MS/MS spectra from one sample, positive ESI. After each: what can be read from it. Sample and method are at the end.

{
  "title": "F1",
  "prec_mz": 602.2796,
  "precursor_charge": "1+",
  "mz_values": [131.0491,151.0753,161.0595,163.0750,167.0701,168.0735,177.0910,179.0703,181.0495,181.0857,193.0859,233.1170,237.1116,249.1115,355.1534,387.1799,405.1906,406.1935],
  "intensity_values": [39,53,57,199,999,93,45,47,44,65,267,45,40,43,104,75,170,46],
  "label": ["","C9H11O2+","C10H9O2+","C10H11O2+","C9H11O3+","","C11H13O2+","C10H11O3+","C9H9O4+","C10H13O3+","C11H13O3+","C14H17O3+","C13H17O4+","C14H17O4+","","","C22H29O7+",""]
}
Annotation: Tentatively COc1cc(CC(CO)C(COC2OC(CO)C(O)C(O)C2O)Cc2cc(OC)c(O)c(OC)c2)cc(OC)c1O or a related isomer (C28H40O13, [M+NH4]+). (p = 0.51). Retention 143 s.
Possible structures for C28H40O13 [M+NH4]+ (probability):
  23% COc1cc(CC(CO)C(COC2OC(CO)C(O)C(O)C2O)Cc2cc(OC)c(O)c(OC)c2)cc(OC)c1O
  4% COCC(Cc1cc(OC)c(O)c(OC)c1)C(COC1OC(CO)C(O)C(O)C1O)Cc1cc(O)c(O)c(OC)c1
  3% COc1cc(CC(CO)C(CO)Cc2cc(OC)c(OC3OC(CO)C(O)C(O)C3O)c(OC)c2)cc(OC)c1O
  70% other

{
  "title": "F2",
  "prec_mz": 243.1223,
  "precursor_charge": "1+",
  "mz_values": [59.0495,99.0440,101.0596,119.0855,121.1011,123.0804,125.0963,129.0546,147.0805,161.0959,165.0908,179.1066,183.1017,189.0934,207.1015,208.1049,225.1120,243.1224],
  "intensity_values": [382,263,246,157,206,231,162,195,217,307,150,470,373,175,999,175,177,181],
  "label": ["C3H7O+","C5H7O2+","C5H9O2+","C9H11+","","","","C6H9O3+","C10H11O+","C11H13O+","C10H13O2+","C11H15O2+","C10H15O3+","","C12H15O3+","","C12H17O4+","C12H19O5+ precursor"]
}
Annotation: C12H19O5+; most likely C12H18O5 as [M+H]+. No structure assigned. (p = 0.83). Retention 138 s.

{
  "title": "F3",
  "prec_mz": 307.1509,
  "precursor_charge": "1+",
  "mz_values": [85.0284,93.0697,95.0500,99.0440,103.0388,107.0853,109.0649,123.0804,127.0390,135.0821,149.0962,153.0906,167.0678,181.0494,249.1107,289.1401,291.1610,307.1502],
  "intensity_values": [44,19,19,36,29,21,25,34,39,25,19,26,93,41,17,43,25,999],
  "label": ["C4H5O2+","C7H9+","C6H7O+","C5H7O2+","C4H7O3+","C8H11+","C7H9O+","","C6H7O3+","","","C9H13O2+","C7H12NaO3+","C9H9O4+","","C15H22NaO4+","","C15H24NaO5+ precursor"]
}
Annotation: C15H24NaO5+; most likely C15H24O5 as [M+Na]+. No structure assigned. (p = 0.78). Retention 141 s.

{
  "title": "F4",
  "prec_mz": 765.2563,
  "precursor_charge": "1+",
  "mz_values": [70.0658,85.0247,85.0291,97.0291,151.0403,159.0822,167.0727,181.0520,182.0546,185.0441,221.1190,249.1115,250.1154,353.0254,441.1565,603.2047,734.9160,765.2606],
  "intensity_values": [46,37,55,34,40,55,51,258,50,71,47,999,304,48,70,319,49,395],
  "label": ["","","C4H5O2+","","","","","","","C8H9O5+","","","","","","C28H36NaO13+","","C34H46NaO18+ precursor"]
}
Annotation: [M+Na]+ of C34H46O18; probably Eleutheroside E, COc1cc(C2OCC3C(c4cc(OC)c(OC5OC(CO)C(O)C(O)C5O)c(OC)c4)OCC23)cc(OC)c1OC1OC(CO)C(O)C(O)C1O or a near isomer. (p = 0.89). Retention 135 s.
Possible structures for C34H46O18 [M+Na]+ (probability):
  89% Eleutheroside E, COc1cc(C2OCC3C(c4cc(OC)c(OC5OC(CO)C(O)C(O)C5O)c(OC)c4)OCC23)cc(OC)c1OC1OC(CO)C(O)C(O)C1O
  11% other

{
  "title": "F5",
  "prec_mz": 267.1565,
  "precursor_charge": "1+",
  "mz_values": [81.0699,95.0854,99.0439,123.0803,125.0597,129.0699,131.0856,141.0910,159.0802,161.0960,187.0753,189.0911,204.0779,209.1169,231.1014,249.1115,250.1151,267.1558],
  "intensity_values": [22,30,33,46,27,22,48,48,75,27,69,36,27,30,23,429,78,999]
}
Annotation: Ion formula C13H24NaO4+; adduct and structure open. Another ion of the same compound would help confirm this. Retention 138 s.

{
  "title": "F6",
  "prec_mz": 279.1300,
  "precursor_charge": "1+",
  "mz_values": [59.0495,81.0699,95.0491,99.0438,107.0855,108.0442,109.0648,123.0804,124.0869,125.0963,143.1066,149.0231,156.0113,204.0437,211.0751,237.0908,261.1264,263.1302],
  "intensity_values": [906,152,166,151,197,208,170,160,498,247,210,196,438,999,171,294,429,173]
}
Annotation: Fragments with one fitting formula: 107.0855 C8H11+, 81.0699 C6H9+, 59.0495 C3H7O+. Retention 143 s.

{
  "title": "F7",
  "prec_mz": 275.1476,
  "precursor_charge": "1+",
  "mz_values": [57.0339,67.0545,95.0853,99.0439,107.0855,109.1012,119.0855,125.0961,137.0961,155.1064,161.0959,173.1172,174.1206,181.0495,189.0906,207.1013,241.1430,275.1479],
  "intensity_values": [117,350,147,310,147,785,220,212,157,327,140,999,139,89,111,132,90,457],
  "label": ["C3H5O+","C5H7+","C7H11+","C5H7O2+","C8H11+","C8H13+","C9H11+","","C9H13O+","C9H15O2+","C11H13O+","C9H17O3+","","","C12H13O2+","C12H15O3+","","C13H23O6+ precursor"]
}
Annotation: Tentative composition C13H23O6+. (p = 0.88). Retention 140 s.

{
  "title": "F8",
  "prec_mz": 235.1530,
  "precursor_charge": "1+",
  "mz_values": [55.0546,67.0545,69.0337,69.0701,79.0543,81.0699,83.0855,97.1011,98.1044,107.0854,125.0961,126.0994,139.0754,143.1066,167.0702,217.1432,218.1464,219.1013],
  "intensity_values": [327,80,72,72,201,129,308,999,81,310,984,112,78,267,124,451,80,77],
  "label": ["C4H7+","C5H7+","C4H5O+","C5H9+","C6H7+","C6H9+","C6H11+","C7H13+","","C8H11+","","","C8H11O2+","C8H15O2+","","C11H21O4+","",""]
}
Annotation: Tentatively the lipid MG 8:0;O (C11H22O5, [M+H]+). (p = 0.76). Retention 131 s.

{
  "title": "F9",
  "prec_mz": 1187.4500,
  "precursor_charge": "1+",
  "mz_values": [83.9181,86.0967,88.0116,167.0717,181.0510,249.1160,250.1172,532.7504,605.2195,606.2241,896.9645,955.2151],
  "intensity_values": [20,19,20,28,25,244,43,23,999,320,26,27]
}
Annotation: Ion formula C56H76NaO26+; adduct and structure open. Much of the strong signal is not assigned to this ion. Retention 137 s.

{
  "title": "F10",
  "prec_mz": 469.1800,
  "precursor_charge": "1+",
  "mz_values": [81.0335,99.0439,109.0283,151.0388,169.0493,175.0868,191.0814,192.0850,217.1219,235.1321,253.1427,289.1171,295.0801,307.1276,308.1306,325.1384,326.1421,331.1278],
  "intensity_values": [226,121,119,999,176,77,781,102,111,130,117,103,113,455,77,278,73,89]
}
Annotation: Mass differences fit C6H10O5 to 307.1276, C6H12O6 to 289.1171. Candidate ion formulas, none certain: C21H29N2O10+ (score 0.43, explains 100%). Retention 144 s.

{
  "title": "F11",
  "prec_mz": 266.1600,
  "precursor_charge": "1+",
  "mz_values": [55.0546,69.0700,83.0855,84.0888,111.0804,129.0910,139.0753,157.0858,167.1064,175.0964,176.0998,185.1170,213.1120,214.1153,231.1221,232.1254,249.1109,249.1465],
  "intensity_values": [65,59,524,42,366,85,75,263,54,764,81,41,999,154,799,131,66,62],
  "label": ["C4H7+","C5H9+","C6H11+","","C7H11O+","C7H13O2+","C8H11O2+","C8H13O3+","C10H15O2+","C8H15O4+","","C10H17O3+","C11H17O4+","","C11H19O5+","","",""]
}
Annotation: Tentatively the lipid MG 8:1;O2 (C11H20O6, [M+NH4]+). (p = 0.79). Retention 127 s.

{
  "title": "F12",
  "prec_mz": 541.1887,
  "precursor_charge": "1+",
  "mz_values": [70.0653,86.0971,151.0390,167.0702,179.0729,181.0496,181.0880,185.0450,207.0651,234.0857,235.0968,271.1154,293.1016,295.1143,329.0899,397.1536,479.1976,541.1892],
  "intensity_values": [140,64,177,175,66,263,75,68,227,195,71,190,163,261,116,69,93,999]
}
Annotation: Fragments with one fitting formula: 86.0971 C5H12N+, 70.0653 C4H8N+. Retention 127 s.

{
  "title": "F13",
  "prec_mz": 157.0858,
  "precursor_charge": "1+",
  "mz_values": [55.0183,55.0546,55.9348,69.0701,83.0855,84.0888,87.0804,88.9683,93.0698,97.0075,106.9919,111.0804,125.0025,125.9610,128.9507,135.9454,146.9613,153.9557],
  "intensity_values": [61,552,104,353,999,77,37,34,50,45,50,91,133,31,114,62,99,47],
  "label": ["C3H3O+","C4H7+","","C5H9+","C6H11+","","","","C7H9+","","","C7H11O+","","","","","",""]
}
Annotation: C8H13O3+; most likely C8H12O3 as [M+H]+. No structure assigned. (p = 0.75). Retention 129 s.
Possible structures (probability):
  19% Suberic acid, O=C(O)CCCCCCC(=O)O as [M+H-H2O]+
  6% 4,4-dimethyloxepane-2,7-dione, CC1(C)CCC(=O)OC(=O)C1 as [M+H]+
  5% 3-ethyl-3-methyloxane-2,6-dione, CCC1(C)CCC(=O)OC1=O as [M+H]+
  4% 3,3-dimethyloxepane-2,7-dione, CC1(C)CCCC(=O)OC1=O as [M+H]+
  4% oxonane-2,9-dione, O=C1CCCCCCC(=O)O1 as [M+H]+
  62% other

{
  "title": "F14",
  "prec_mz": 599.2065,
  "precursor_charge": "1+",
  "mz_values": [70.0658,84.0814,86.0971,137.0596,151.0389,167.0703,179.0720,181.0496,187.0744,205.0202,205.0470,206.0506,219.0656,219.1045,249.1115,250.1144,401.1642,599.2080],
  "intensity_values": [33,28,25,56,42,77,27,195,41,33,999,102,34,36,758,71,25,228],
  "label": ["","","","C8H9O2+","C8H7O3+","C9H11O3+","","C9H9O4+","","","C9H10NaO4+","","","","","","","C29H36NaO12+ precursor"]
}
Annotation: C29H36NaO12+; most likely C29H36O12 as [M+Na]+. No structure assigned. (p = 0.71). Retention 143 s.

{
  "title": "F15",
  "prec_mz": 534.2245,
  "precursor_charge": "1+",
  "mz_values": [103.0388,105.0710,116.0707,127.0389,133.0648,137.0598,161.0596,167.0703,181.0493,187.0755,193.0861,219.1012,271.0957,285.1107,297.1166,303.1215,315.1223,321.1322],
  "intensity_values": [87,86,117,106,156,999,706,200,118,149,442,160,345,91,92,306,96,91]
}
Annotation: Fragments with one fitting formula: 116.0707 C5H10NO2+, 105.0710 C8H9+, 103.0388 C4H7O3+. Retention 129 s.

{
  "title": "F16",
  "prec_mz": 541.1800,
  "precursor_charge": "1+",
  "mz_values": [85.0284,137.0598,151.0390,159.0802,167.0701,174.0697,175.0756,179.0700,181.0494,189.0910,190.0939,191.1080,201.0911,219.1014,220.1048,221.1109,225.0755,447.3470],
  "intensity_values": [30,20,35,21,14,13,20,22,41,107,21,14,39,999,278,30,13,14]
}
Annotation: Candidate ion formulas, none certain: C27H29N2O10+ (score 0.09, explains 90%). Retention 138 s.

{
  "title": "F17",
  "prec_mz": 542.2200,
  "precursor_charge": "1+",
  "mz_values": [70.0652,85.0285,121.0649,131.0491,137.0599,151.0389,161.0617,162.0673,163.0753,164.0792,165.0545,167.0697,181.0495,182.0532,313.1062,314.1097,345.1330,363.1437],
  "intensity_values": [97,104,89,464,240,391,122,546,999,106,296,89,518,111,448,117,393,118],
  "label": ["","C4H5O2+","C8H9O+","C9H7O+","C8H9O2+","C8H7O3+","","","C10H11O2+","","C9H9O3+","C9H11O3+","C9H9O4+","","","","C19H21O6+","C19H23O7+"]
}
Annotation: Tentatively COc1cc(C2Oc3cc(CCCO)cc(OC4OC(CO)C(O)C(O)C4O)c3OC2CO)ccc1O or a related isomer (C25H32O12, [M+NH4]+). (p = 0.50). Retention 147 s.
Possible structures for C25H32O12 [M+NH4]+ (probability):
  23% COc1cc(C2Oc3cc(CCCO)cc(OC4OC(CO)C(O)C(O)C4O)c3OC2CO)ccc1O
  4% COc1cc(C2Oc3cc(CCCO)cc(O)c3OC2CO)ccc1OC1OC(CO)C(O)C(O)C1O
  73% other

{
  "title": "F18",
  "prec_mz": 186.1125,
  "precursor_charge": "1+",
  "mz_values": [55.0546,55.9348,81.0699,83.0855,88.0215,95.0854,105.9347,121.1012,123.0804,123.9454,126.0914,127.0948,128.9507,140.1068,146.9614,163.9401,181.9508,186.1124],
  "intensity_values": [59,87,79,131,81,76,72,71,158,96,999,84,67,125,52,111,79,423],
  "label": ["C4H7+","","C6H9+","C6H11+","","C7H11+","","","","","C7H12NO+","","","C8H14NO+","","","","C9H16NO3+ precursor"]
}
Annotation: C9H16NO3+; most likely C9H15NO3 as [M+H]+. No structure assigned. (p = 0.90). Retention 128 s.

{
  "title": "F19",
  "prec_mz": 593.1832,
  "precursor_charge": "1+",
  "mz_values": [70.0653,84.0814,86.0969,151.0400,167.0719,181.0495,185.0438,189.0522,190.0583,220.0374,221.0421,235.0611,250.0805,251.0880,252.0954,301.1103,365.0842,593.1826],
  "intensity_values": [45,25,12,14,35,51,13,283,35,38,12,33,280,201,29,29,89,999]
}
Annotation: Fragments with one fitting formula: 84.0814 C5H10N+, 70.0653 C4H8N+. Retention 132 s.

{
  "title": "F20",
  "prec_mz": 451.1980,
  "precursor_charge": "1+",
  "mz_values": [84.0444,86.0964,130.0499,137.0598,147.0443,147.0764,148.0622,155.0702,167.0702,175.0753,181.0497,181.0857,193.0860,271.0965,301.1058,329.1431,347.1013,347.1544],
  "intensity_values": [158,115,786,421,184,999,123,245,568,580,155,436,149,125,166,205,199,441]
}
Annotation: Fragments with one fitting formula: 130.0499 C5H8NO3+, 86.0964 C5H12N+, 84.0444 C4H6NO+. Candidate ion formulas, none certain: C24H27N4O5+ (score 0.08, explains 100%). Retention 129 s.

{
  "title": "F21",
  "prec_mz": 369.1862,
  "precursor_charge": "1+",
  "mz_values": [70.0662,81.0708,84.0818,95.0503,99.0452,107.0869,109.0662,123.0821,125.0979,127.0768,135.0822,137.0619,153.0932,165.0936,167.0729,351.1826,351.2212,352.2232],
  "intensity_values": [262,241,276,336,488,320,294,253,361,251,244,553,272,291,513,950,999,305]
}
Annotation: Fragments with one fitting formula: 99.0452 C5H7O2+, 95.0503 C6H7O+, 84.0818 C5H10N+, 81.0708 C6H9+, 70.0662 C4H8N+. Retention 134 s.

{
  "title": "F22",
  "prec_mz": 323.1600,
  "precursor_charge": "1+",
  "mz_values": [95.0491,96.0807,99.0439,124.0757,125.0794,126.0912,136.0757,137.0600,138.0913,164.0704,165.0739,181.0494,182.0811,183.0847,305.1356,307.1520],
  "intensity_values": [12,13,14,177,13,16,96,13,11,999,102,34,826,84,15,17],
  "label": ["","","","C7H10NO+","","","C8H10NO+","","","C9H10NO2+","","","C9H12NO3+","","",""]
}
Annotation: Tentative composition C16H23N2O5+. (p = 0.51). Retention 137 s.

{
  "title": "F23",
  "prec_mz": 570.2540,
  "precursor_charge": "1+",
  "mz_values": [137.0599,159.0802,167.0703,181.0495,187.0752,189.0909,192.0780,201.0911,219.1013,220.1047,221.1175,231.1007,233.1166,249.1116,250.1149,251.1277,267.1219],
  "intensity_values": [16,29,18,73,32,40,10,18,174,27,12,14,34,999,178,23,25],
  "label": ["","","","C9H9O4+","","C12H13O2+","","","C13H15O3+","","","","","C14H17O4+","","",""]
}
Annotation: C27H40NO12+; most likely C27H36O12 as [M+NH4]+. No structure assigned. Likely class: Lignan glycosides. (p = 1.00). Retention 147 s.
Possible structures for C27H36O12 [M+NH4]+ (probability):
  30% Lyoniside, COc1cc(C2c3c(cc(OC)c(O)c3OC)CC(CO)C2COC2OCC(O)C(O)C2O)cc(OC)c1O
  70% other

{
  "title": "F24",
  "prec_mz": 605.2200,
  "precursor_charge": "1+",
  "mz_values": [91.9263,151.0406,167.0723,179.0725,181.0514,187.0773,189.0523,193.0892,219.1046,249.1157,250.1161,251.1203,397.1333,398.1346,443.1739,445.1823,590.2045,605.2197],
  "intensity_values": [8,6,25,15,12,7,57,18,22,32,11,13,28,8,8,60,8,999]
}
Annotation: Ion formula C28H38NaO13+; adduct and structure open. This scan alone may not settle the call. Retention 135 s.

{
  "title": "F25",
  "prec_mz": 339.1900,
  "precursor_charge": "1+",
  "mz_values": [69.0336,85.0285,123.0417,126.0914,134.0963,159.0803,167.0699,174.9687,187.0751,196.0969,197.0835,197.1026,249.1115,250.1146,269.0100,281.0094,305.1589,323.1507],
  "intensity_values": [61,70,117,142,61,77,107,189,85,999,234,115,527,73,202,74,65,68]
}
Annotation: Fragments with one fitting formula: 134.0963 C9H12N+, 85.0285 C4H5O2+. Retention 133 s.

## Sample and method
Source: Homo sapiens
Instrument: Q Exactive
Preparation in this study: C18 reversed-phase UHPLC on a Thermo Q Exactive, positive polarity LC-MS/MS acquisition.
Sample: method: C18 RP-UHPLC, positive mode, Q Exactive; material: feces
Data set: ONR HumanStudy
